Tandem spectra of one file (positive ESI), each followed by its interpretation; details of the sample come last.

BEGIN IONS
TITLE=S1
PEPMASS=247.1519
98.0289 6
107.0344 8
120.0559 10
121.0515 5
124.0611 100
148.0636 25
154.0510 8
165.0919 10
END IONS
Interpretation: No annotation. RT 6.0 min.

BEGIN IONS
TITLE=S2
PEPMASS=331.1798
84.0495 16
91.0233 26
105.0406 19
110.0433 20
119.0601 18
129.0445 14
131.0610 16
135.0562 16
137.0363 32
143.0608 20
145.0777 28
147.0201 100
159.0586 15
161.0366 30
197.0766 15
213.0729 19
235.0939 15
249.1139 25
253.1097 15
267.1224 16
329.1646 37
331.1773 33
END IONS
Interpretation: Low-mass fragments fit 143.0608 C9H7N2+, 129.0445 C8H5N2+, 119.0601 C7H7N2+. RT 3.5 min.

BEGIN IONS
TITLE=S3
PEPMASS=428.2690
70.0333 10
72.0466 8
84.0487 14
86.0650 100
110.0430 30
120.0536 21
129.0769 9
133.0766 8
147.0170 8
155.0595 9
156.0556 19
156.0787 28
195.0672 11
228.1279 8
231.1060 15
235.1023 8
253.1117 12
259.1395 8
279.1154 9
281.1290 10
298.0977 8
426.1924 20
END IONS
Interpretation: Low-mass fragments fit 156.0556 C9H6N3+, 133.0766 C8H9N2+. RT 4.1 min.

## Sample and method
Organism or sample type: Paenibacillus
Instrument: impact HD
Preparation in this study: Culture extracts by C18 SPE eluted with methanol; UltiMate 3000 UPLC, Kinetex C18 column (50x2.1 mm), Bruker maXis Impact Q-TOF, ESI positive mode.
Medium: Nutrient Broth
Material: bacterial culture extract
Treatment: coffee extract
Time: 48 h
Title: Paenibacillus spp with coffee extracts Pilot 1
Keywords: Paenibacillus, Coffee
MassIVE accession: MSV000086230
